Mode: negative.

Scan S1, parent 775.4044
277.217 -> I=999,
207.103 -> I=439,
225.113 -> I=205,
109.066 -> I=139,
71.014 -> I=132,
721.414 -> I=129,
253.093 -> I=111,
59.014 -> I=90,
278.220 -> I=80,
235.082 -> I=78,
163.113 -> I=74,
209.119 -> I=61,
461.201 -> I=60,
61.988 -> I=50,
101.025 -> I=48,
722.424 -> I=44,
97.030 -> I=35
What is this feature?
Small ions: 163.113 C11H15O-, 109.066 C7H9O-, 71.014 C3H3O2-, 59.014 C2H3O2-. CE 27.5.

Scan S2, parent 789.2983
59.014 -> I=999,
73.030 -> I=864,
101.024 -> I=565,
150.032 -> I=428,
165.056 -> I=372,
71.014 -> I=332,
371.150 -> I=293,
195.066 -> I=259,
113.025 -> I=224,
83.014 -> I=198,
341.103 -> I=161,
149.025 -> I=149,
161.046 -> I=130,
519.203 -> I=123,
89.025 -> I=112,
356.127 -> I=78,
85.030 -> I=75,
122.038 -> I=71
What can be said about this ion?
Best ion formula, uncertain: C39H49O17-. (p = 0.65). CE 27.5.
Annotated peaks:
m/z 519.203 C30H31O8-
m/z 371.150 C21H23O6-
m/z 341.103 C19H17O6-
m/z 195.066 C10H11O4-
m/z 165.056 C9H9O3-
m/z 161.046 C6H9O5-
m/z 150.032 C8H6O3-•
m/z 149.025 C8H5O3-
m/z 113.025 C5H5O3-
m/z 101.024 C4H5O3-
m/z 89.025 C3H5O3-
m/z 85.030 C4H5O2-
m/z 83.014 C4H3O2-
m/z 73.030 C3H5O2-
m/z 71.014 C3H3O2-
m/z 59.014 C2H3O2-

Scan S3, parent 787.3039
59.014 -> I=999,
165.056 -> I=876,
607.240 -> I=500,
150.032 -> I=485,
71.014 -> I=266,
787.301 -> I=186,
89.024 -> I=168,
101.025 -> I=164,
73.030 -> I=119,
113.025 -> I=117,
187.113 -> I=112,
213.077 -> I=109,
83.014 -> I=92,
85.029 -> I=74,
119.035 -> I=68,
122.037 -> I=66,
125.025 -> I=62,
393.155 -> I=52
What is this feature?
Likely formula C36H52O19 ([M-H]-, ion C36H51O19-). (p = 0.84). CE 27.5.
Annotated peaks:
m/z 787.301 C36H51O19- precursor
m/z 607.240 C30H39O13-
m/z 393.155 C20H25O8-
m/z 213.077 C10H13O5-
m/z 187.113 C13H15O-
m/z 165.056 C9H9O3-
m/z 150.032 C8H6O3-•
m/z 125.025 C6H5O3-
m/z 119.035 C4H7O4-
m/z 113.025 C5H5O3-
m/z 101.025 C4H5O3-
m/z 89.024 C3H5O3-
m/z 85.029 C4H5O2-
m/z 83.014 C4H3O2-
m/z 73.030 C3H5O2-
m/z 71.014 C3H3O2-
m/z 59.014 C2H3O2-

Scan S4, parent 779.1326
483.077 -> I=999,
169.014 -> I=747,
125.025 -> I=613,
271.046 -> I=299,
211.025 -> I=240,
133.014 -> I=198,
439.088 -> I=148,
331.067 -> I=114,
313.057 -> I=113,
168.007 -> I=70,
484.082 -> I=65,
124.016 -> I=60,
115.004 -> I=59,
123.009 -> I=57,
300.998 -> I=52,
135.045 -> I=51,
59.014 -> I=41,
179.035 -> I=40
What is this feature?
Likely formula C33H32O22 ([M-H]-, ion C33H31O22-). (p = 0.79). CE 27.5.
Annotated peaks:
m/z 439.088 C19H19O12-
m/z 331.067 C13H15O10-
m/z 313.057 C13H13O9-
m/z 271.046 C11H11O8-
m/z 211.025 C9H7O6-
m/z 179.035 C9H7O4-
m/z 169.014 C7H5O5-
m/z 135.045 C8H7O2-
m/z 133.014 C4H5O5-
m/z 125.025 C6H5O3-
m/z 115.004 C4H3O4-
m/z 59.014 C2H3O2-

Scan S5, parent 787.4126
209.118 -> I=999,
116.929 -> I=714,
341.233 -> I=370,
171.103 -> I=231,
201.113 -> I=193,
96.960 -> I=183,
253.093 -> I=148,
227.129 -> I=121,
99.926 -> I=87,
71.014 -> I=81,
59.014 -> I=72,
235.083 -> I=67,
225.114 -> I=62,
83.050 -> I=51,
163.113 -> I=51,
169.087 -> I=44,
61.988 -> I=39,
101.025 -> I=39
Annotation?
Small ions: 171.103 C9H15O3-, 163.113 C11H15O-, 83.050 C5H7O-, 71.014 C3H3O2-, 59.014 C2H3O2-. CE 27.5.

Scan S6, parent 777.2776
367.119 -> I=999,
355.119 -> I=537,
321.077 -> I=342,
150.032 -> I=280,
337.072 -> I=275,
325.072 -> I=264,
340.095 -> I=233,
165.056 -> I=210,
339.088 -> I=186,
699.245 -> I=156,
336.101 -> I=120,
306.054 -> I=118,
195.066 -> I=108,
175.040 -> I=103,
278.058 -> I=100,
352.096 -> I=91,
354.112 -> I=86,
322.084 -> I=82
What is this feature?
Tentatively COc1cc(C(O)C(CO)Oc2ccc(C(O)C(CO)Oc3c(OC)cc(C4Oc5c(OC)cc(C=CC=O)cc5C4CO)cc3OC)cc2OC)ccc1O or a related isomer (C41H46O15, [M-H]-). (p = 0.50). CE 27.5.
Annotated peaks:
m/z 699.245 C39H39O12-
m/z 367.119 C21H19O6-
m/z 355.119 C20H19O6-
m/z 340.095 C19H16O6-•
m/z 339.088 C19H15O6-
m/z 337.072 C19H13O6-
m/z 336.101 C20H16O5-•
m/z 325.072 C18H13O6-
m/z 321.077 C19H13O5-
m/z 306.054 C18H10O5-•
m/z 278.058 C17H10O4-•
m/z 195.066 C10H11O4-
m/z 175.040 C10H7O3-
m/z 165.056 C9H9O3-
m/z 150.032 C8H6O3-•
Structure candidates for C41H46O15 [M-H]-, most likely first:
COc1cc(C(O)C(CO)Oc2ccc(C(O)C(CO)Oc3c(OC)cc(C4Oc5c(OC)cc(C=CC=O)cc5C4CO)cc3OC)cc2OC)ccc1O 32%
not listed 68%

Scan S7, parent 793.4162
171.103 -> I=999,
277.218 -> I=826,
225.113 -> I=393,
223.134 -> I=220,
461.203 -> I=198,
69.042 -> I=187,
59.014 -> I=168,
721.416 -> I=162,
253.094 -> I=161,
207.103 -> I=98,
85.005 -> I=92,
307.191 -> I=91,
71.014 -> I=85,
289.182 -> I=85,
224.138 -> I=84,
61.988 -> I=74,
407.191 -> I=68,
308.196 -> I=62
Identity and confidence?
Small ions: 171.103 C9H15O3-, 71.014 C3H3O2-, 59.014 C2H3O2-. CE 27.5.

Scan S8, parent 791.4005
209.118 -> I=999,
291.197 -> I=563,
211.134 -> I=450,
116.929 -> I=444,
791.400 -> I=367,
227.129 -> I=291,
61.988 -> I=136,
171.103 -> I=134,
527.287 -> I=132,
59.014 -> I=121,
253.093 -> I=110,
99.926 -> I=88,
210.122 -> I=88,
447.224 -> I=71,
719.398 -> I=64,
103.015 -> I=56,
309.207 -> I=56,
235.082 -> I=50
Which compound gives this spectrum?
Small ions: 171.103 C9H15O3-, 59.014 C2H3O2-. CE 27.5.

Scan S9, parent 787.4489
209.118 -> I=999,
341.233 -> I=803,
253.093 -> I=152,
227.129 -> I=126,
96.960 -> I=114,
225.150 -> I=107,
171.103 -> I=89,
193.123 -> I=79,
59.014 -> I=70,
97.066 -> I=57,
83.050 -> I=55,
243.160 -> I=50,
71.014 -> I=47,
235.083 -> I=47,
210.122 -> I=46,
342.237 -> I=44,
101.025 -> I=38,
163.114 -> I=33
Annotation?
Small ions: 171.103 C9H15O3-, 97.066 C6H9O-, 83.050 C5H7O-, 59.014 C2H3O2-. CE 27.5.

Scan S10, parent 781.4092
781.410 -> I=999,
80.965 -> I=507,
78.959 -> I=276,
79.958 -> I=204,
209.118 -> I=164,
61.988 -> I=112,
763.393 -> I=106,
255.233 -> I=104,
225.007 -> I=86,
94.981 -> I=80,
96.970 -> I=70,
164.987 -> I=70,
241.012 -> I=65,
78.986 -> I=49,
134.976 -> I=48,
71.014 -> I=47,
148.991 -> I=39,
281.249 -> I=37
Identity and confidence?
Small ions: 71.014 C3H3O2-. CE 27.5.

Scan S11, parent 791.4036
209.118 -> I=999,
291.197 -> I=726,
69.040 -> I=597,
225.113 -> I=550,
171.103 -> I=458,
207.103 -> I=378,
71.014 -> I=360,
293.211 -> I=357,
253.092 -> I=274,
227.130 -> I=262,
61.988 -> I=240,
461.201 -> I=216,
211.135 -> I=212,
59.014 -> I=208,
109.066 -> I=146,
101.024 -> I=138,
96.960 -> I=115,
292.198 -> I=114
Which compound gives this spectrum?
Small ions: 171.103 C9H15O3-, 109.066 C7H9O-, 101.024 C4H5O3-, 71.014 C3H3O2-, 59.014 C2H3O2-. CE 27.5.

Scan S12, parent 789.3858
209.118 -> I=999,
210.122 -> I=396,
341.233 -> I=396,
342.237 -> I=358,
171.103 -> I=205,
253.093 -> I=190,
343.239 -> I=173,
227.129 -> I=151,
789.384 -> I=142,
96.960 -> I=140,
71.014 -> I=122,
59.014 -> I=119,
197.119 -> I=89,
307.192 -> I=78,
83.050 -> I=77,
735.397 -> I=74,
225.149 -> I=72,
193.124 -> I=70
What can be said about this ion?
Small ions: 171.103 C9H15O3-, 83.050 C5H7O-, 71.014 C3H3O2-, 59.014 C2H3O2-. CE 27.5.

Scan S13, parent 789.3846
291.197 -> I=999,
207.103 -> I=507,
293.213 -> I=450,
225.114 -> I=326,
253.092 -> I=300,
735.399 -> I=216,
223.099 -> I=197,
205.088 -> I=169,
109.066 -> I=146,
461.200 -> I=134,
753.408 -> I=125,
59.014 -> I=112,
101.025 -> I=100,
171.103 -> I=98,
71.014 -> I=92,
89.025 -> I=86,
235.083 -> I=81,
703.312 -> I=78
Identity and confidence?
Losses from the precursor: HCl to 753.408. Small ions: 171.103 C9H15O3-, 109.066 C7H9O-, 101.025 C4H5O3-, 89.025 C3H5O3-, 71.014 C3H3O2-, 59.014 C2H3O2-. CE 27.5.

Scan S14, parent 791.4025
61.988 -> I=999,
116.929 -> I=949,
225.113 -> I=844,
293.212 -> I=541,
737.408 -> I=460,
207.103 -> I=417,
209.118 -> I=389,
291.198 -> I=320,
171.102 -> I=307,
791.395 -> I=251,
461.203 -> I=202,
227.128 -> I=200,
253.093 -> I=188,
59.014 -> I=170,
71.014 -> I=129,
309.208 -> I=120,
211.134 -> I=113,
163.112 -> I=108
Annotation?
Small ions: 71.014 C3H3O2-, 59.014 C2H3O2-. CE 27.5.

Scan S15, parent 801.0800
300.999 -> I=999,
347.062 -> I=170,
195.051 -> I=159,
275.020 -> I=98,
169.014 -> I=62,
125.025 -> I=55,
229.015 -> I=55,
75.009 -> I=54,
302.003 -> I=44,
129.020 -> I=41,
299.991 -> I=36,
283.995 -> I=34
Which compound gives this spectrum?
Tentatively Punigluconin, O=C(OC(C(=O)O)C(OC(=O)c1cc(O)c(O)c(O)c1)C1OC(=O)c2cc(O)c(O)c(O)c2-c2c(cc(O)c(O)c2O)C(=O)OCC1O)c1cc(O)c(O)c(O)c1 or a related isomer (C34H26O23, [M-H]-). Class: Tannins. (p = 0.50). CE 27.5.
Annotated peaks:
m/z 275.020 C13H7O7-
m/z 195.051 C6H11O7-
m/z 169.014 C7H5O5-
m/z 129.020 C5H5O4-
m/z 125.025 C6H5O3-
m/z 75.009 C2H3O3-
Structure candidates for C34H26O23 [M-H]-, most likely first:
Punigluconin, O=C(OC(C(=O)O)C(OC(=O)c1cc(O)c(O)c(O)c1)C1OC(=O)c2cc(O)c(O)c(O)c2-c2c(cc(O)c(O)c2O)C(=O)OCC1O)c1cc(O)c(O)c(O)c1 10%
not listed 90%

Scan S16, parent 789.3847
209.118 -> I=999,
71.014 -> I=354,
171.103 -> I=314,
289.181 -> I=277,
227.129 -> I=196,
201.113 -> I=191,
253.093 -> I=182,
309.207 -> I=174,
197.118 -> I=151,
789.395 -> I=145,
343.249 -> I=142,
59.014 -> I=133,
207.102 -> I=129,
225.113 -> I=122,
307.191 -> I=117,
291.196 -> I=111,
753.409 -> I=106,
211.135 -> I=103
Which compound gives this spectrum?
Losses from the precursor: HCl to 753.409. Small ions: 171.103 C9H15O3-, 71.014 C3H3O2-, 59.014 C2H3O2-. CE 27.5.

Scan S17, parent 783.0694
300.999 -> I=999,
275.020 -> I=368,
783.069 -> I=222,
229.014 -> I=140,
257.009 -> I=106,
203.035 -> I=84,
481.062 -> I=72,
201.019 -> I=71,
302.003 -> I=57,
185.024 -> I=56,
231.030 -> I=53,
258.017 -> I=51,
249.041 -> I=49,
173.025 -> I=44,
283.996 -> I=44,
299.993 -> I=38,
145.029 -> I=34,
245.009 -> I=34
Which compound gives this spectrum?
Tentatively O=C1OC2C(O)OC3COC(=O)c4cc(O)c(O)c(O)c4-c4c(cc(O)c(O)c4O)C(=O)OC3C2OC(=O)c2cc(O)c(O)c(O)c2-c2cc1c(O)c(O)c2O or a related isomer (C34H24O22, [M-H]-). (p = 0.52). CE 27.5.
Annotated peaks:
m/z 783.069 C34H23O22- precursor
m/z 275.020 C13H7O7-
m/z 249.041 C12H9O6-
m/z 231.030 C12H7O5-
m/z 203.035 C11H7O4-
Structure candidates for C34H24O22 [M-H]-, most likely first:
Pedunculagin, O=C1OCC2OC(O)C3OC(=O)c4cc(O)c(O)c(O)c4-c4c(cc(O)c(O)c4O)C(=O)OC3C2OC(=O)c2cc(O)c(O)c(O)c2-c2c1cc(O)c(O)c2O 35%
O=C1OCC2OC(O)C3OC(=O)c4cc(O)c(O)c(O)c4-c4c(cc(O)c(O)c4O)C(=O)OC2C3OC(=O)c2cc(O)c(O)c(O)c2-c2c1cc(O)c(O)c2O 5%
O=C1OC2C(O)OC3COC(=O)c4cc(O)c(O)c(O)c4-c4c(cc(O)c(O)c4O)C(=O)OC3C2OC(=O)c2cc(O)c(O)c(O)c2-c2cc1c(O)c(O)c2O 4%
O=C1OCC2OC3OC(=O)c4cc(O)c(O)c(O)c4-c4c(cc(O)c(O)c4O)C(=O)OC(C3O)C2OC(=O)c2cc(O)c(O)c(O)c2-c2c1cc(O)c(O)c2O 3%
not listed 53%

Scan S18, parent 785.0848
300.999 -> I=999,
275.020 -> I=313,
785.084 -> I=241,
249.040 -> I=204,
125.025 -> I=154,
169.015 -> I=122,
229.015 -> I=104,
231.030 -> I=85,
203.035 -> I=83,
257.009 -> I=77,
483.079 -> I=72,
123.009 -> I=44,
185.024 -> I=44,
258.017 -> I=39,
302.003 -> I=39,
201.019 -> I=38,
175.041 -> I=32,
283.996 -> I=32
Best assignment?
Likely formula C34H26O22 ([M-H]-, ion C34H25O22-). Class: Tannins. (p = 0.99). CE 27.5.
Annotated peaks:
m/z 785.084 C34H25O22- precursor
m/z 275.020 C13H7O7-
m/z 249.040 C12H9O6-
m/z 231.030 C12H7O5-
m/z 203.035 C11H7O4-
m/z 169.015 C7H5O5-
m/z 125.025 C6H5O3-
Structure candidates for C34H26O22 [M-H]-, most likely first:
Tellimagrandin I, O=CC(OC(=O)c1cc(O)c(O)c(O)c1)C(OC(=O)c1cc(O)c(O)c(O)c1)C1OC(=O)c2cc(O)c(O)c(O)c2-c2c(cc(O)c(O)c2O)C(=O)OCC1O 9%
O=C(OCC1OC(OC(=O)c2cc(O)c(O)c(O)c2)C(O)C2OC(=O)c3cc(O)c(O)c(O)c3-c3c(cc(O)c(O)c3O)C(=O)OC12)c1cc(O)c(O)c(O)c1 6%
not listed 85%

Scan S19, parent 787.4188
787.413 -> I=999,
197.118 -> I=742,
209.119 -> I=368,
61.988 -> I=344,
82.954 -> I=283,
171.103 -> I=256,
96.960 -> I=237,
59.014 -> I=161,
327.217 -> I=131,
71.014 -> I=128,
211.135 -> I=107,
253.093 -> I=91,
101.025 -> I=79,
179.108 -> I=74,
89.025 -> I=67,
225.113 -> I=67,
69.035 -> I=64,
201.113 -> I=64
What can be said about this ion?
Small ions: 171.103 C9H15O3-, 101.025 C4H5O3-, 89.025 C3H5O3-, 71.014 C3H3O2-, 69.035 C4H5O-, 59.014 C2H3O2-. CE 27.5.

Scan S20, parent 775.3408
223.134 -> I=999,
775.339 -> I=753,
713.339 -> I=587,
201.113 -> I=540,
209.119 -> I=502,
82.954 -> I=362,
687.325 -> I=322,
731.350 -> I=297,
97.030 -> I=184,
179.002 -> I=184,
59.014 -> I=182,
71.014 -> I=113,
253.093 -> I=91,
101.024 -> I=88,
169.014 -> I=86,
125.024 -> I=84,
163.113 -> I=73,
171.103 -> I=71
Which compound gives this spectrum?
Losses from the precursor: CO2 to 731.350. Small ions: 171.103 C9H15O3-, 163.113 C11H15O-, 125.024 C6H5O3-, 101.024 C4H5O3-, 97.030 C5H5O2-, 71.014 C3H3O2-, 59.014 C2H3O2-. CE 27.5.

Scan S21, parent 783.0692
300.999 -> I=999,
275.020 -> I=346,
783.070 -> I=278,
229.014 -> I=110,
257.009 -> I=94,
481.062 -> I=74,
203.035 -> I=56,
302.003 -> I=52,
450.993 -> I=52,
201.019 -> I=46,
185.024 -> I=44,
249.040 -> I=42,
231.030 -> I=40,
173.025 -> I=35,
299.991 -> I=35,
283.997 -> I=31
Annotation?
Tentatively O=C1OC2C(O)OC3COC(=O)c4cc(O)c(O)c(O)c4-c4c(cc(O)c(O)c4O)C(=O)OC3C2OC(=O)c2cc(O)c(O)c(O)c2-c2cc1c(O)c(O)c2O or a related isomer (C34H24O22, [M-H]-). (p = 0.52). CE 27.5.
Annotated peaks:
m/z 783.070 C34H23O22- precursor
m/z 275.020 C13H7O7-
m/z 249.040 C12H9O6-
m/z 231.030 C12H7O5-
m/z 203.035 C11H7O4-
Structure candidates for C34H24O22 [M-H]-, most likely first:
Pedunculagin, O=C1OCC2OC(O)C3OC(=O)c4cc(O)c(O)c(O)c4-c4c(cc(O)c(O)c4O)C(=O)OC3C2OC(=O)c2cc(O)c(O)c(O)c2-c2c1cc(O)c(O)c2O 35%
O=C1OCC2OC(O)C3OC(=O)c4cc(O)c(O)c(O)c4-c4c(cc(O)c(O)c4O)C(=O)OC2C3OC(=O)c2cc(O)c(O)c(O)c2-c2c1cc(O)c(O)c2O 5%
O=C1OC2C(O)OC3COC(=O)c4cc(O)c(O)c(O)c4-c4c(cc(O)c(O)c4O)C(=O)OC3C2OC(=O)c2cc(O)c(O)c(O)c2-c2cc1c(O)c(O)c2O 4%
O=C1OCC2OC3OC(=O)c4cc(O)c(O)c(O)c4-c4c(cc(O)c(O)c4O)C(=O)OC(C3O)C2OC(=O)c2cc(O)c(O)c(O)c2-c2c1cc(O)c(O)c2O 3%
not listed 53%

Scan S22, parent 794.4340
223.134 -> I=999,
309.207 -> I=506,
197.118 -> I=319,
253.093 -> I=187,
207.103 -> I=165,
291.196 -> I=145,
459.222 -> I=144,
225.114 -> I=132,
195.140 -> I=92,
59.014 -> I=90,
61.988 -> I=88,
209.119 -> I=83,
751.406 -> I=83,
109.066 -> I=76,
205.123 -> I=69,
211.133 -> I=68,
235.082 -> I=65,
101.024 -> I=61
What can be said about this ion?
Small ions: 109.066 C7H9O-, 101.024 C4H5O3-, 59.014 C2H3O2-. CE 27.5.

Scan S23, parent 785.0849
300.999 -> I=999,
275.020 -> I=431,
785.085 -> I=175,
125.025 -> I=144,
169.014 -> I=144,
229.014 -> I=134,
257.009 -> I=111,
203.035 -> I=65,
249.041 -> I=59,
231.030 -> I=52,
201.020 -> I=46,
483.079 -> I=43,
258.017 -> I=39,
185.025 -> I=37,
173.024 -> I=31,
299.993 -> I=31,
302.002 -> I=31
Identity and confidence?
Likely formula C34H26O22 ([M-H]-, ion C34H25O22-). Class: Tannins. (p = 0.99). CE 27.5.
Annotated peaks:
m/z 785.085 C34H25O22- precursor
m/z 275.020 C13H7O7-
m/z 249.041 C12H9O6-
m/z 231.030 C12H7O5-
m/z 203.035 C11H7O4-
m/z 169.014 C7H5O5-
m/z 125.025 C6H5O3-
Structure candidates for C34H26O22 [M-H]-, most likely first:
Tellimagrandin I, O=CC(OC(=O)c1cc(O)c(O)c(O)c1)C(OC(=O)c1cc(O)c(O)c(O)c1)C1OC(=O)c2cc(O)c(O)c(O)c2-c2c(cc(O)c(O)c2O)C(=O)OCC1O 9%
O=C(OCC1OC(OC(=O)c2cc(O)c(O)c(O)c2)C(O)C2OC(=O)c3cc(O)c(O)c(O)c3-c3c(cc(O)c(O)c3O)C(=O)OC12)c1cc(O)c(O)c(O)c1 6%
not listed 85%

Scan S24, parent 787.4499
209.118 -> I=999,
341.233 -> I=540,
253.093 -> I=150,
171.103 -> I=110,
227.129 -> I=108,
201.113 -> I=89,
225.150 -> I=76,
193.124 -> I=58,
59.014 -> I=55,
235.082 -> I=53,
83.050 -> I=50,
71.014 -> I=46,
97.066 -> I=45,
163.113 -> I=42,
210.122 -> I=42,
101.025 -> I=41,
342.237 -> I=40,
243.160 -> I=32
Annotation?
Small ions: 171.103 C9H15O3-, 59.014 C2H3O2-. CE 27.5.

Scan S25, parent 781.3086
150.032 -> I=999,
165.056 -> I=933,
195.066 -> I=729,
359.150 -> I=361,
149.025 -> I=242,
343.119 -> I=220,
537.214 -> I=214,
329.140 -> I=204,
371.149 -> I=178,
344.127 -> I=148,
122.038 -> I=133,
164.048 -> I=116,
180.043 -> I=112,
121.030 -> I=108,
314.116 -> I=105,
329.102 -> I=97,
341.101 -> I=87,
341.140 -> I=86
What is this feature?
Likely formula C41H50O15 ([M-H]-, ion C41H49O15-). (p = 0.82). CE 27.5.
Annotated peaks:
m/z 537.214 C30H33O9-
m/z 371.149 C21H23O6-
m/z 359.150 C20H23O6-
m/z 344.127 C19H20O6-•
m/z 343.119 C19H19O6-
m/z 341.140 C20H21O5-
m/z 329.140 C19H21O5-
m/z 314.116 C18H18O5-•
m/z 195.066 C10H11O4-
m/z 180.043 C9H8O4-•
m/z 165.056 C9H9O3-
m/z 164.048 C9H8O3-•
m/z 150.032 C8H6O3-•
m/z 149.025 C8H5O3-
m/z 122.038 C7H6O2-•
m/z 121.030 C7H5O2-
Structure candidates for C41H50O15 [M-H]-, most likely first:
COc1cc(C(O)C(CO)Oc2ccc(C(O)C(CO)Oc3c(OC)cc(C4Oc5c(OC)cc(CCCO)cc5C4CO)cc3OC)cc2OC)ccc1O (in silico) 13%
not listed 87%

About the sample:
Source given for the study: Stachyurus yunnanensis
Acquired on: Q Exactive
Study: Reference metabolome of Stachyurus yunnanensis, several tissues, redundant spectra removed
